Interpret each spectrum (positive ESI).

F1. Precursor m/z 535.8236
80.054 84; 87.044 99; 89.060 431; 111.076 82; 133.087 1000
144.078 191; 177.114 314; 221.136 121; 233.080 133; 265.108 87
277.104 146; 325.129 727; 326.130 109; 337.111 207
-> By mass alone: 89.060 C4H9O2+, 87.044 C4H7O2+. tR 4.0 min.

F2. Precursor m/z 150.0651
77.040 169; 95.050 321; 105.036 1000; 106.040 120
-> Best ion formula, uncertain: C7H8N3O+. A better scan would help confirm this. Some main peaks are unassigned, so the spectrum may be mixed. tR 2.3 min.

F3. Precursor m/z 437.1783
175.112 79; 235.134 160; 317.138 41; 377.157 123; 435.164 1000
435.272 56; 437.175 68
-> C20H30NaO9+; most likely C20H30O9 as [M+Na]+. No structure assigned. tR 4.8 min.

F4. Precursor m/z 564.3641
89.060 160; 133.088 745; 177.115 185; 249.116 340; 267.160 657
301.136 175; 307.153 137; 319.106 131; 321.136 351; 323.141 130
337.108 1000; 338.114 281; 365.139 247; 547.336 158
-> Ion formula C24H54NO13+; adduct and structure open. tR 3.4 min.
Annotated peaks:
  89.060: C4H9O2+
  267.160: C15H23O4+
  307.153: C17H23O5+
  547.336: C24H51O13+ loss of NH3

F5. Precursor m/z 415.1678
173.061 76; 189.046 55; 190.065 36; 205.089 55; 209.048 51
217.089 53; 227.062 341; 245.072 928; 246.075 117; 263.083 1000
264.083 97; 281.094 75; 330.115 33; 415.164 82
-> Best ion formula, uncertain: C30H23O2+. Possibly formed in the source. Some main peaks are unassigned, so the spectrum may be mixed. tR 3.5 min.

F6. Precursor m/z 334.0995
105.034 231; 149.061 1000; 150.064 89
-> No annotation. tR 2.1 min.

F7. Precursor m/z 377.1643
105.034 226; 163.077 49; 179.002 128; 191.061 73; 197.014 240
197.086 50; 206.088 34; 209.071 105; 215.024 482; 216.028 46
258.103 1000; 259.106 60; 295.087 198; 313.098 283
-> Candidate ion formulas, none certain: C18H25N4O3S+ (score 0.16, explains 100%). tR 4.6 min.

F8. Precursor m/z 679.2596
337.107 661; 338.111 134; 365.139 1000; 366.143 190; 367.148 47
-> Candidate ion formulas, none certain: C33H43O15+ (score 0.50, explains 97%). tR 2.3 min.

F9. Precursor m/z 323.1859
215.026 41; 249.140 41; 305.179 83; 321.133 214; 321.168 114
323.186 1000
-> Best ion formula, uncertain: C18H27O5+. A better scan would help confirm this. tR 4.1 min.

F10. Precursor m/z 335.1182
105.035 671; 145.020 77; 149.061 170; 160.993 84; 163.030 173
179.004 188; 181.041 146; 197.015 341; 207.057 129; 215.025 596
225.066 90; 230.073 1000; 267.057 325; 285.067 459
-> Precursor loses C5H8 to 267.057. Candidate ion formulas, none certain: C15H19N4O3S+ (score 0.40, explains 97%). tR 3.7 min.

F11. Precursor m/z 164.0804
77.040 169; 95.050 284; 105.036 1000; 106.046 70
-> Best ion formula, uncertain: C10H11O2+. What was isolated is the M+1 isotope of that ion. tR 4.4 min.

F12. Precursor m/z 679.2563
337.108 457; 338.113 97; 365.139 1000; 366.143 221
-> Candidate ion formulas, none certain: C33H43O15+ (score 0.27, explains 100%). tR 2.8 min.

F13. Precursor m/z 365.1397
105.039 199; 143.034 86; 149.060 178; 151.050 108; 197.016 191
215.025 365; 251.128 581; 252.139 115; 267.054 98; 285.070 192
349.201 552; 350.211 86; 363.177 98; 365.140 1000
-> Best ion formula, uncertain: C20H22NaO5+. A better scan would help confirm this. tR 3.8 min.

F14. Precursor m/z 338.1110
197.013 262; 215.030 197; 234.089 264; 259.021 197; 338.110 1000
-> [M+Na]+ of C18H18O5; best candidate, uncertain: Diethylene glycol dibenzoate, O=C(OCCOCCOC(=O)c1ccccc1)c1ccccc1. What was isolated is the M+1 isotope of that ion. tR 3.2 min.

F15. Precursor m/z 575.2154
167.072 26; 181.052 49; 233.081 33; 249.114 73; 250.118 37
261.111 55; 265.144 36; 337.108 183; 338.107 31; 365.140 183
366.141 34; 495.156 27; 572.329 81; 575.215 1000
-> [M+Na]+ of C27H36O12; probably Lyoniside, COc1cc(C2c3c(cc(OC)c(O)c3OC)CC(CO)C2COC2OCC(O)C(O)C2O)cc(OC)c1O or a near isomer. A better scan would help confirm this. tR 3.3 min.
Annotated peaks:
  167.072: C9H11O3+
  181.052: C9H9O4+
  249.114: C14H17O4+
  495.156: C23H27O12+ loss of C4H9Na
  575.215: C27H36NaO12+ (precursor)
Structure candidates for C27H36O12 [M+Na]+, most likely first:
  Lyoniside, COc1cc(C2c3c(cc(OC)c(O)c3OC)CC(CO)C2COC2OCC(O)C(O)C2O)cc(OC)c1O: 21%
  COc1cc(C2c3c(cc(OC)c(OC4OCC(O)C(O)C4O)c3OC)CC(CO)C2CO)cc(OC)c1O: 4%
  other: 75%

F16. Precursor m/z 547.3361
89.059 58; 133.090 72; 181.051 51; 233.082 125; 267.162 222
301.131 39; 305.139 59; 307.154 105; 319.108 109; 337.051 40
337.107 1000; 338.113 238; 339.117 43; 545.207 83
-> Ion formula C24H51O13+; adduct and structure open. A better scan would help confirm this. Some main peaks are unassigned, so the spectrum may be mixed. tR 3.4 min.

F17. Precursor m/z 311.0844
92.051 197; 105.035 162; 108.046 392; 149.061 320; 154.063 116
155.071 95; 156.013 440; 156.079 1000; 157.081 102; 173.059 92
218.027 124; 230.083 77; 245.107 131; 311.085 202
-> [M+H]+ of C12H14N4O4S; a weak lead is Sulfadimethoxine, COc1cc(NS(=O)(=O)c2ccc(N)cc2)nc(OC)n1 or something close to it. A better scan would help confirm this. tR 3.9 min.
Annotated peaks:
  92.051: C6H6N+
  105.035: C7H5O+
  108.046: C6H6NO+
  149.061: C9H9O2+
  155.071: C8H11O3+
  156.013: C6H6NO2S+
  218.027: C11H8NO2S+ loss of CH7N3O2
  245.107: C12H13N4O2+ loss of H2O2S
Structure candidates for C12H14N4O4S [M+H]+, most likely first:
  Sulfadimethoxine, COc1cc(NS(=O)(=O)c2ccc(N)cc2)nc(OC)n1: 17%
  Sulfadoxine, COc1ncnc(NS(=O)(=O)c2ccc(N)cc2)c1OC: 5%
  other: 78%

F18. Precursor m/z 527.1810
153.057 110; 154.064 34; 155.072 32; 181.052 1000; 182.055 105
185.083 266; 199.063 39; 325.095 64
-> [M+H]+ of C24H30O13; a weak lead is COc1cc(C(=O)OCC2OC(Oc3cc(OC)c(OC)c(OC)c3)C(O)C(O)C2O)cc(OC)c1O or something close to it. tR 3.8 min.
Annotated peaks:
  153.057: C8H9O3+
  181.052: C9H9O4+
  185.083: C9H13O4+
  325.095: C15H17O8+
Structure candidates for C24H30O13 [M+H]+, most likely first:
  COc1cc(C(=O)OCC2OC(Oc3cc(OC)c(OC)c(OC)c3)C(O)C(O)C2O)cc(OC)c1O: 12%
  COc1cc(OC)c(OC2OC(COC(=O)c3cc(OC)c(O)c(OC)c3)C(O)C(O)C2O)c(OC)c1 (in silico): 4%
  other: 84%

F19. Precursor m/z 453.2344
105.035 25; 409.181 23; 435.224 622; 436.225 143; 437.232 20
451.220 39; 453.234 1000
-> C19H34N4NaO7+; most likely C19H34N4O7 as [M+Na]+. No structure assigned. Another ion of the same compound would help confirm this. tR 2.9 min.
Annotated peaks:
  435.224: C19H32N4NaO6+ loss of H2O
  453.234: C19H34N4NaO7+ (precursor)

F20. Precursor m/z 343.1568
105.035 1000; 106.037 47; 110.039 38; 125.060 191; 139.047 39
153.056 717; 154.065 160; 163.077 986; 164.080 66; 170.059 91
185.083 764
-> [M+H]+ of C20H22O5; probably Di(propylene glycol) dibenzoate, CC(COCC(C)OC(=O)c1ccccc1)OC(=O)c1ccccc1 or a near isomer. tR 2.2 min.
Annotated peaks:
  105.035: C7H5O+
  125.060: C7H9O2+
  153.056: C8H9O3+
  163.077: C10H11O2+
  185.083: C9H13O4+
Structure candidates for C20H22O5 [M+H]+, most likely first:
  Di(propylene glycol) dibenzoate, CC(COCC(C)OC(=O)c1ccccc1)OC(=O)c1ccccc1: 41%
  2-(2-benzoyloxypropoxy)propyl benzoate, CC(COC(=O)c1ccccc1)OCC(C)OC(=O)c1ccccc1: 19%
  3-(3-benzoyloxypropoxy)propyl benzoate, O=C(OCCCOCCCOC(=O)c1ccccc1)c1ccccc1: 9%
  2-(1-benzoyloxypropan-2-yloxy)propyl benzoate, CC(COC(=O)c1ccccc1)OC(C)COC(=O)c1ccccc1: 7%
  other: 24%

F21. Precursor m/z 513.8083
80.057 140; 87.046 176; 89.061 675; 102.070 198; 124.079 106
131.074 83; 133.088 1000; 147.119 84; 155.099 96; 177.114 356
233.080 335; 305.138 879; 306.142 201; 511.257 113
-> By mass alone: 89.061 C4H9O2+, 87.046 C4H7O2+. tR 4.0 min.

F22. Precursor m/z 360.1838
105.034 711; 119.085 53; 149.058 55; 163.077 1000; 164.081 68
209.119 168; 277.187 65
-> [M+NH4]+ of C20H22O5; best candidate, uncertain: Di(propylene glycol) dibenzoate, CC(COCC(C)OC(=O)c1ccccc1)OC(=O)c1ccccc1. tR 4.3 min.
Annotated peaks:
  105.034: C7H5O+
  119.085: C9H11+
  149.058: C9H9O2+
  163.077: C10H11O2+
  209.119: C12H17O3+
Structure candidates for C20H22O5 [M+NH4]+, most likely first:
  Di(propylene glycol) dibenzoate, CC(COCC(C)OC(=O)c1ccccc1)OC(=O)c1ccccc1: 62%
  2-(2-benzoyloxypropoxy)propyl benzoate, CC(COC(=O)c1ccccc1)OCC(C)OC(=O)c1ccccc1: 14%
  2-(1-benzoyloxypropan-2-yloxy)propyl benzoate, CC(COC(=O)c1ccccc1)OC(C)COC(=O)c1ccccc1: 6%
  3-(3-benzoyloxypropoxy)propyl benzoate, O=C(OCCCOCCCOC(=O)c1ccccc1)c1ccccc1: 4%
  other: 14%

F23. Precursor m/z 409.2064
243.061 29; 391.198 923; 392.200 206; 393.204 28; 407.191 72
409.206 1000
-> Precursor loses H2O to 391.198. Candidate ion formulas, none certain: C18H33O10+ (score 0.64, explains 83%); C23H29N4OS+ (score 0.22, explains 92%); C17H30N4NaO6+ (score 0.13, explains 92%). The first would be C18H32O10 as [M+H]+. tR 2.7 min.

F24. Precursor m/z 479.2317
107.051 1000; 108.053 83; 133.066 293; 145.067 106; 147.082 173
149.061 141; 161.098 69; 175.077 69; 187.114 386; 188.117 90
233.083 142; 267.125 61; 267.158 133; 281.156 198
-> C25H35O9+; most likely C25H34O9 as [M+H]+. No structure assigned. tR 3.7 min.
Annotated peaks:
  107.051: C7H7O+
  133.066: C9H9O+
  147.082: C10H11O+
  149.061: C9H9O2+
  161.098: C11H13O+
  175.077: C11H11O2+
  187.114: C13H15O+
  233.083: C13H13O4+
  267.125: C14H19O5+
  267.158: C15H23O4+
  281.156: C19H21O2+
Structure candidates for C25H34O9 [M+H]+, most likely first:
  OCC1OC(OC(CCc2ccc(O)cc2)CC(O)CCc2ccc(O)cc2)C(O)C(O)C1O: 23%
  other: 77%

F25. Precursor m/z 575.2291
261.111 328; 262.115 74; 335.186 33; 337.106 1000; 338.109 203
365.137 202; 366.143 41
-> Best ion formula, uncertain: C31H36NaO9+. tR 4.5 min.

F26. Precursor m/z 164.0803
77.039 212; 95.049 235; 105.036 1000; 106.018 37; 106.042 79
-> Ion formula C10H11O2+; adduct and structure open. What was isolated is the M+1 isotope of that ion. tR 4.5 min.

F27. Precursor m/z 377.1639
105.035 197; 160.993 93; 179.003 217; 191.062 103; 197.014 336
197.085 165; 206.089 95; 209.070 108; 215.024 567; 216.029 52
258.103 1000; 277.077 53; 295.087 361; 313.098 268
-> Candidate ion formulas, none certain: C18H25N4O3S+ (score 0.16, explains 98%). tR 4.6 min.

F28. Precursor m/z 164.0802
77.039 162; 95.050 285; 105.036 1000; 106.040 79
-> Ion formula C10H11O2+; adduct and structure open. What was isolated is the M+1 isotope of that ion. tR 4.5 min.

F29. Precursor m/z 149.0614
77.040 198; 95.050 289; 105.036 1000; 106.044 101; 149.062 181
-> Ion formula C9H9O2+; adduct and structure open. A better scan would help confirm this. Some main peaks are unassigned, so the spectrum may be mixed. tR 4.0 min.

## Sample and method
Organism: Homo sapiens
Instrument: maXis
Study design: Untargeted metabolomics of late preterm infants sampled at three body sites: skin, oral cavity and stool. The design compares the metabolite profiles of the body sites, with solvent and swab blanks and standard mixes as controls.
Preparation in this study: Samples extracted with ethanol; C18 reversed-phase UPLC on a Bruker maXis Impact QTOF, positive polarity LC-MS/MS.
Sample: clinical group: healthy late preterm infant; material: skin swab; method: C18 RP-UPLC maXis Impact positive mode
